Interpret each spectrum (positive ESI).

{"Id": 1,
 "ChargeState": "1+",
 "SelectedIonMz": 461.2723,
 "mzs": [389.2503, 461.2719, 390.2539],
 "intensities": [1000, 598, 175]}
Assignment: C21H42NaO9+; most likely C21H42O9 as [M+Na]+. No structure assigned. Estimated probability 0.78. Elutes at 11.6 min.
Candidates for C21H42O9 [M+Na]+, with the chance of each: CC(O)COC(C)COC(C)COC(C)COC(C)COC(C)COCCC(=O)O 0.24; CC(O)COC(C)COC(C)COC(C)COC(C)COC(C)COC(C)C(=O)O (in silico) 0.11; other 0.65
Peak assignments: 389.2503 C18H38NaO7+; 461.2719 C21H42NaO9+ (precursor)

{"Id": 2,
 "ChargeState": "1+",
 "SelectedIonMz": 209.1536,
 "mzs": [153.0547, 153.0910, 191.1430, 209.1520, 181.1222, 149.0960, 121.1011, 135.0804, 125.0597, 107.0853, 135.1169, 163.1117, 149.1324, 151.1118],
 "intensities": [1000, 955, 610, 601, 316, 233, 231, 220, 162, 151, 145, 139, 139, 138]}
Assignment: Composition C13H21O2+; not identified further. Estimated probability 1.00. Elutes at 10.7 min.
Peak assignments: 107.0853 C8H11+; 121.1011 C9H13+; 125.0597 C7H9O2+; 135.0804 C9H11O+; 135.1169 C10H15+; 149.0960 C10H13O+; 149.1324 C11H17+; 151.1118 C10H15O+; 153.0910 C9H13O2+; 163.1117 C11H15O+; 181.1222 C11H17O2+; 191.1430 C13H19O+; 209.1520 C13H21O2+ (precursor)

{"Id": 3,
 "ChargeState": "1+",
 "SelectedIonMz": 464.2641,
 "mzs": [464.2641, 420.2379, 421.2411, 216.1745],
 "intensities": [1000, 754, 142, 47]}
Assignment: Tentative formulas, best first: C25H38NO7+ (score 0.35, explains 63%). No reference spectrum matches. Elutes at 10.8 min.

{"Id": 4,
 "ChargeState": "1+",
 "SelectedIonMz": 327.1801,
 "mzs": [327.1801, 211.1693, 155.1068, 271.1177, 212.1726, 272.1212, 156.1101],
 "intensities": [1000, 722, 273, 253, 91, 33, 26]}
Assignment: C17H27O6+; most likely C17H26O6 as [M+H]+. No structure assigned. This scan alone may not settle the call. Estimated probability 0.87. Elutes at 12.5 min.
Peak assignments: 155.1068 C9H15O2+; 211.1693 C13H23O2+; 271.1177 C13H19O6+; 327.1801 C17H27O6+ (precursor)

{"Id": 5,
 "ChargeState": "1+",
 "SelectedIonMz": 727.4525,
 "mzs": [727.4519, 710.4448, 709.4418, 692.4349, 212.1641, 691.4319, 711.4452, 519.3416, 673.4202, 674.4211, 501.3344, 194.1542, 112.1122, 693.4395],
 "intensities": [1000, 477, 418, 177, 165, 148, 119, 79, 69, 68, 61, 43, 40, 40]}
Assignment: C41H63N2O9+; most likely C41H62N2O9 as [M+H]+. No structure assigned. This scan alone may not settle the call. Estimated probability 0.71. Elutes at 12.4 min.
Peak assignments: 112.1122 C7H14N+; 194.1542 C12H20NO+; 212.1641 C12H22NO2+; 501.3344 C34H45O3+; 519.3416 C29H47N2O6+; 673.4202 C41H57N2O6+; 691.4319 C41H59N2O7+; 709.4418 C41H61N2O8+; 727.4519 C41H63N2O9+ (precursor)

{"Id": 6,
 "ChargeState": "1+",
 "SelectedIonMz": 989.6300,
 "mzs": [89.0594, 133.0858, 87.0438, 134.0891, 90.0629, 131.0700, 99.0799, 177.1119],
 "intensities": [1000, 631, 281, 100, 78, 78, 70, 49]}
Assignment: Fragments with one fitting formula: 133.0858 C6H13O3+, 131.0700 C6H11O3+, 99.0799 C6H11O+, 89.0594 C4H9O2+, 87.0438 C4H7O2+. Formula: undetermined. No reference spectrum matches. Elutes at 10.6 min.

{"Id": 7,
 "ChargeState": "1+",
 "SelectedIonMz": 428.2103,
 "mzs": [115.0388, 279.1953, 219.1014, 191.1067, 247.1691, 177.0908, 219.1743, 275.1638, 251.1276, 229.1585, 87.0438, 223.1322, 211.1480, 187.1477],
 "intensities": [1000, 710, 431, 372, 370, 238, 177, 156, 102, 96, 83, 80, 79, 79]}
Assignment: Tentative composition C21H34NO6S+. Estimated probability 0.77. Elutes at 11.4 min.
Peak assignments: 87.0438 C4H7O2+; 115.0388 C5H7O3+; 177.0908 C11H13O2+; 187.1477 C14H19+; 191.1067 C12H15O2+; 211.1480 C16H19+; 219.1014 C13H15O3+; 219.1743 C15H23O+; 223.1322 C13H19O3+; 229.1585 C16H21O+; 247.1691 C16H23O2+; 251.1276 C14H19O4+; 275.1638 C17H23O3+; 279.1953 C17H27O3+

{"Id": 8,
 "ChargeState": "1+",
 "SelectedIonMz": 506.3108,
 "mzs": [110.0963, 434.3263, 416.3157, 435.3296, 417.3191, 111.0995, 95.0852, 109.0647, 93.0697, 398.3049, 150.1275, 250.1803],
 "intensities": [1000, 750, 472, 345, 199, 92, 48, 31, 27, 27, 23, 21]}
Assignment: Tentative composition C28H44NO7+. Estimated probability 0.68. Elutes at 10.2 min.
Peak assignments: 95.0852 C7H11+; 110.0963 C7H12N+; 416.3157 C26H42NO3+; 434.3263 C26H44NO4+

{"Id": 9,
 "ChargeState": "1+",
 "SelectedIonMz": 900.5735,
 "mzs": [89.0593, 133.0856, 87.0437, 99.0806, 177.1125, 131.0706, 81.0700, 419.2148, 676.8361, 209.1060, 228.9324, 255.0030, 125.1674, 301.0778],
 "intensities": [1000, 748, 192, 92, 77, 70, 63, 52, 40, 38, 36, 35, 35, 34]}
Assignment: Tentative composition C40H86NO20+. Estimated probability 0.51. Elutes at 10.3 min.
Peak assignments: 81.0700 C6H9+; 87.0437 C4H7O2+; 89.0593 C4H9O2+; 99.0806 C6H11O+; 131.0706 C6H11O3+; 133.0856 C6H13O3+; 177.1125 C8H17O4+

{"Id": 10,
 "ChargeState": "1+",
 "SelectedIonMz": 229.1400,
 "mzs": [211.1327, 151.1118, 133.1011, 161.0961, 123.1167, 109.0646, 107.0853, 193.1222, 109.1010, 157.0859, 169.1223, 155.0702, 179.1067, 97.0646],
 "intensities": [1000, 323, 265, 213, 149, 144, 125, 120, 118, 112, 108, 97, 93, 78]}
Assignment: Formula: undetermined. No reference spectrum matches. Elutes at 12.0 min.

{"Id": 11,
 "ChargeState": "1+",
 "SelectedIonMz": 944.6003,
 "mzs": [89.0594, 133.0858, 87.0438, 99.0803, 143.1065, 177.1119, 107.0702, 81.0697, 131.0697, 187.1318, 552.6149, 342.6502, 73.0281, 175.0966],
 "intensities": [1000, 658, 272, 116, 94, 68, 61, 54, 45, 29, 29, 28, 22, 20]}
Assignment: Tentative composition C42H90NO21+. Estimated probability 0.61. Elutes at 10.4 min.
Peak assignments: 81.0697 C6H9+; 87.0438 C4H7O2+; 89.0594 C4H9O2+; 99.0803 C6H11O+; 107.0702 C4H11O3+; 131.0697 C6H11O3+; 133.0858 C6H13O3+; 143.1065 C8H15O2+; 177.1119 C8H17O4+

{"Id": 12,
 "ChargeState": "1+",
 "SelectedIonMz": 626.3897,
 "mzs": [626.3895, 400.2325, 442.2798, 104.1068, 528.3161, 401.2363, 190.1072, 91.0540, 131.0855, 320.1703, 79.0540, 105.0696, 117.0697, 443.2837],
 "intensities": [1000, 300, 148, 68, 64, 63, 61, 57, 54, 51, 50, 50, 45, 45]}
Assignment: Tentative formulas, best first: C33H56NO10+ (score 0.82, explains 91%). Under C33H56NO10+: assigned ions: 528.3161 C27H46NO9+, 442.2798 C23H40NO7+, 400.2325 C20H34NO7+, 320.1703 C14H26NO7+, 190.1072 C8H16NO4+, 131.0855 C10H11+, 117.0697 C9H9+, 105.0696 C8H9+, 91.0540 C7H7+, 79.0540 C6H7+. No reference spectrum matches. Elutes at 11.0 min.

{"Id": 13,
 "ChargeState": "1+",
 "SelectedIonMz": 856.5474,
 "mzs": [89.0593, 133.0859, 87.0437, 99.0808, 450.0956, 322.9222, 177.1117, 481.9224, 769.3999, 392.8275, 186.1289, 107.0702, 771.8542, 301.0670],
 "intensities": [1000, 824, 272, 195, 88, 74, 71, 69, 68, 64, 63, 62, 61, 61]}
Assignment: Tentative composition C38H82NO19+. Estimated probability 0.66. Elutes at 10.0 min.
Candidates for C38H78O19 [M+NH4]+, with the chance of each: CCC(CO)(COCCOCCOCCOCCOCCOCCOCCOCCO)COCCOCCOCCOCCOCCOCCOCCOCCO (in silico) 0.08; OCCOCCOCCOCCOCCOCCOCCOCCOCCCCOCCOCCOCCOCCOCCOCCOCCOCCOCCO 0.04; other 0.88
Peak assignments: 87.0437 C4H7O2+; 89.0593 C4H9O2+; 99.0808 C6H11O+; 107.0702 C4H11O3+; 133.0859 C6H13O3+; 177.1117 C8H17O4+

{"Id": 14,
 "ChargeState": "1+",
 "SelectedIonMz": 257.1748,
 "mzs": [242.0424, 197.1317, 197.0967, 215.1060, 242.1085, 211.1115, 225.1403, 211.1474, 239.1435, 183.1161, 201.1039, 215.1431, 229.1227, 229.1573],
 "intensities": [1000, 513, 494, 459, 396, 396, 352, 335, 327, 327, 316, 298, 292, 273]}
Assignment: Tentative composition C14H25O4+. The call may need more than this one scan. Elutes at 12.9 min.

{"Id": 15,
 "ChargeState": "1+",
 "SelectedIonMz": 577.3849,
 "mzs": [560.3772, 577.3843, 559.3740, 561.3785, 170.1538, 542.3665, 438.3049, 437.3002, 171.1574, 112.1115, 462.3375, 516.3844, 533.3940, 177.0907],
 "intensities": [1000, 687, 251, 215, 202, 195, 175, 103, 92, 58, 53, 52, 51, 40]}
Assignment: Losses from the precursor: H2O to 559.3740. Fragments with one fitting formula: 170.1538 C10H20NO+, 112.1115 C7H14N+. Formula: undetermined. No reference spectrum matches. Elutes at 11.5 min.

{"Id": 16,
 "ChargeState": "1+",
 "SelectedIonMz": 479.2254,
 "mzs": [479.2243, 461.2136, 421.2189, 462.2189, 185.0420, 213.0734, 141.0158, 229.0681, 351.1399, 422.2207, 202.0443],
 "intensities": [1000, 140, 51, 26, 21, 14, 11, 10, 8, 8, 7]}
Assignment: C23H36NaO9+; most likely C23H36O9 as [M+Na]+. No structure assigned. Estimated probability 0.87. Elutes at 12.9 min.
Peak assignments: 141.0158 C4H6NaO4+; 185.0420 C6H10NaO5+; 213.0734 C8H14NaO5+; 229.0681 C8H14NaO6+; 421.2189 C21H34NaO7+; 461.2136 C23H34NaO8+; 479.2243 C23H36NaO9+ (precursor)

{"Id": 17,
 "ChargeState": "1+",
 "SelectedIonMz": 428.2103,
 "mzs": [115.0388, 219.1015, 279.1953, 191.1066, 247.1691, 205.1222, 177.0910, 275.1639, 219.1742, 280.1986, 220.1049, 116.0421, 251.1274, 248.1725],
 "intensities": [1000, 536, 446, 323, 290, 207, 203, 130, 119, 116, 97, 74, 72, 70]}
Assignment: Tentative composition C21H34NO6S+. Estimated probability 0.77. Elutes at 10.9 min.
Peak assignments: 115.0388 C5H7O3+; 177.0910 C11H13O2+; 191.1066 C12H15O2+; 205.1222 C13H17O2+; 219.1015 C13H15O3+; 219.1742 C15H23O+; 247.1691 C16H23O2+; 251.1274 C14H19O4+; 275.1639 C17H23O3+; 279.1953 C17H27O3+

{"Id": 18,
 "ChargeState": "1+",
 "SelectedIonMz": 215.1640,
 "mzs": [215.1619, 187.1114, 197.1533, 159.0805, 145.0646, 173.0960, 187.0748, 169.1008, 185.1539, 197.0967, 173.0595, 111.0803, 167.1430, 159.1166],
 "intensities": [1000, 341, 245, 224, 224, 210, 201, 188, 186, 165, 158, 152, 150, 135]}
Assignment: Composition C12H23O3+; not identified further. This scan alone may not settle the call. Elutes at 10.2 min.

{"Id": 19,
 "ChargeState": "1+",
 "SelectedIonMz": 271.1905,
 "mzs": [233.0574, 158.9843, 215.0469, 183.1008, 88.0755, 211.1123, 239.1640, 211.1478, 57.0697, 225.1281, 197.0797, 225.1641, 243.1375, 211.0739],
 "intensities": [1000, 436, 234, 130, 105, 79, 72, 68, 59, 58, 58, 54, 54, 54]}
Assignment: Tentative composition C15H27O4+. This scan alone may not settle the call. Elutes at 13.7 min.

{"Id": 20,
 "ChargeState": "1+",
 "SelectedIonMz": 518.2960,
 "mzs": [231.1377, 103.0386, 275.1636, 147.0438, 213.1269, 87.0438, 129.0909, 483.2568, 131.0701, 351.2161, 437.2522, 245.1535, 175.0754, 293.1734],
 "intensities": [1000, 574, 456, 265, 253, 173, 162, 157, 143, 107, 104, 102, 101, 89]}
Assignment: C25H44NO10+; most likely C25H40O10 as [M+NH4]+. No structure assigned. Estimated probability 0.88. Elutes at 13.0 min.
Peak assignments: 87.0438 C4H7O2+; 103.0386 C4H7O3+; 129.0909 C7H13O2+; 131.0701 C6H11O3+; 147.0438 C9H7O2+; 175.0754 C11H11O2+; 213.1269 C15H17O+; 231.1377 C15H19O2+; 245.1535 C16H21O2+; 275.1636 C17H23O3+; 351.2161 C20H31O5+; 437.2522 C24H37O7+

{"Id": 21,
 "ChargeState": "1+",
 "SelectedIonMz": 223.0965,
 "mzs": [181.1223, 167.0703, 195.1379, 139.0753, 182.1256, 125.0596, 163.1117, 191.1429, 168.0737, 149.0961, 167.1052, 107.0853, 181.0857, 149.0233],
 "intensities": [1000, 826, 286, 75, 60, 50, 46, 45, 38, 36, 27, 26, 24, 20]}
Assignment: C12H15O4+; most likely C12H14O4 as [M+H]+. No structure assigned. Elutes at 12.3 min.

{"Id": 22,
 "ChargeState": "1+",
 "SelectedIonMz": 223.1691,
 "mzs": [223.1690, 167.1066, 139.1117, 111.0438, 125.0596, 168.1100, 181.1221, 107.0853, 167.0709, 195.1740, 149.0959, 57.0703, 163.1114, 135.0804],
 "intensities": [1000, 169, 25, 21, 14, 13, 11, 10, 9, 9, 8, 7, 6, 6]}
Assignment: C14H23O2+; most likely C14H22O2 as [M+H]+. No structure assigned. Estimated probability 0.72. Elutes at 13.3 min.
Peak assignments: 57.0703 C4H9+; 107.0853 C8H11+; 111.0438 C6H7O2+; 125.0596 C7H9O2+; 139.1117 C9H15O+; 149.0959 C10H13O+; 167.1066 C10H15O2+; 181.1221 C11H17O2+; 195.1740 C13H23O+; 223.1690 C14H23O2+ (precursor)

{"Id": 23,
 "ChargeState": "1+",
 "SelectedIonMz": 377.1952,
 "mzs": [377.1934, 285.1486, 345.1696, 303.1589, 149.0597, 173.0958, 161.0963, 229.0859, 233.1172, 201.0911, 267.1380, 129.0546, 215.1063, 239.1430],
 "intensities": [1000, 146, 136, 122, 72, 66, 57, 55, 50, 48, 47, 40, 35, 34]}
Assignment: Losses from the precursor: CH4O to 345.1696. Tentative formulas, best first: C21H29O6+ (score 0.89, explains 93%). The first would be C21H28O6 as [M+H]+. Under C21H29O6+: fragment formulas: 345.1696 C20H25O5+, 303.1589 C18H23O4+, 285.1486 C18H21O3+, 267.1380 C18H19O2+, 239.1430 C17H19O+, 233.1172 C14H17O3+, 229.0859 C14H13O3+, 215.1063 C14H15O2+, 201.0911 C13H13O2+, 173.0958 C12H13O+, 161.0963 C11H13O+, 149.0597 C9H9O2+, 129.0546 C6H9O3+. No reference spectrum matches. Elutes at 12.1 min.

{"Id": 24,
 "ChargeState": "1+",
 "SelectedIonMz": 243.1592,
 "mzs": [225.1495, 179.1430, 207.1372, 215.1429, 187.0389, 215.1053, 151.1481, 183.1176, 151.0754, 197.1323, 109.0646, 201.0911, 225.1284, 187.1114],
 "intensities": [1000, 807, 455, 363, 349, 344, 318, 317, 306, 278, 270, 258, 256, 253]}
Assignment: Tentative composition C13H23O4+. Elutes at 10.9 min.

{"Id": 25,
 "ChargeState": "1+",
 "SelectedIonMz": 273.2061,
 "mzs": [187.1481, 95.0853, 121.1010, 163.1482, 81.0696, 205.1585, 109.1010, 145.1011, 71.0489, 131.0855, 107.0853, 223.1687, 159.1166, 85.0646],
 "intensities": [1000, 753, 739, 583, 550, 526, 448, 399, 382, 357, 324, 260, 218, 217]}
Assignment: A weak lead: FA 14:1;O2 methyl ester, C15H28O4, [M+H]+. Estimated probability 0.53. Elutes at 13.5 min.
Peak assignments: 71.0489 C4H7O+; 81.0696 C6H9+; 85.0646 C5H9O+; 95.0853 C7H11+; 107.0853 C8H11+; 109.1010 C8H13+; 121.1010 C9H13+; 131.0855 C10H11+; 145.1011 C11H13+; 159.1166 C12H15+; 163.1482 C12H19+; 187.1481 C14H19+; 205.1585 C14H21O+; 223.1687 C14H23O2+

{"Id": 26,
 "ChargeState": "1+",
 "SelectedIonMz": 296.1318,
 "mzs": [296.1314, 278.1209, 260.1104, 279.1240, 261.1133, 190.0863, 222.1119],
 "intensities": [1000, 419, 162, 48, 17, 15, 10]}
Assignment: C15H22NO3S+; most likely C15H21NO3S as [M+H]+. No structure assigned. Estimated probability 0.73. Elutes at 10.9 min.
Peak assignments: 260.1104 C15H18NOS+; 278.1209 C15H20NO2S+; 296.1314 C15H22NO3S+ (precursor)

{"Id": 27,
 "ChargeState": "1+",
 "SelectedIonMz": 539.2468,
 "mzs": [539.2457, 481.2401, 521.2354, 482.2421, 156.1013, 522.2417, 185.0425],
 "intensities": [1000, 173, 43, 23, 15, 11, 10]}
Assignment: C25H40NaO11+; most likely C25H40O11 as [M+Na]+. No structure assigned. Estimated probability 0.84. Elutes at 11.6 min.
Peak assignments: 185.0425 C6H10NaO5+; 481.2401 C23H38NaO9+; 521.2354 C25H38NaO10+; 539.2457 C25H40NaO11+ (precursor)

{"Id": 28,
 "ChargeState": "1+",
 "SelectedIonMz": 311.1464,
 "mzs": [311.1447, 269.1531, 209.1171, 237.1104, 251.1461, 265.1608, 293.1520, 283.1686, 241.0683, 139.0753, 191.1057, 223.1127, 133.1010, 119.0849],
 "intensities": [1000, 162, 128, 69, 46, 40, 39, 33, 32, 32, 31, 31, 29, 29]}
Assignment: Tentative composition C14H24NaO6+. The call may need more than this one scan. Estimated probability 0.74. Elutes at 12.2 min.
Peak assignments: 119.0849 C9H11+; 133.1010 C10H13+; 139.0753 C8H11O2+; 191.1057 C12H15O2+; 209.1171 C12H17O3+; 237.1104 C11H18NaO4+; 241.0683 C9H14NaO6+; 311.1447 C14H24NaO6+ (precursor)

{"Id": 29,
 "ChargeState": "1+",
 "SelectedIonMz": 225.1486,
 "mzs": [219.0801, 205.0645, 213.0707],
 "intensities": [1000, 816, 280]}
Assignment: Tentative composition C13H21O3+. This scan alone may not settle the call. Elutes at 10.4 min.

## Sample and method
Organism: Ostreopsis
MS platform: LTQ Orbitrap Elite
Extract: PPL solid phase extraction at pH 2
Material: culture supernatant
Title: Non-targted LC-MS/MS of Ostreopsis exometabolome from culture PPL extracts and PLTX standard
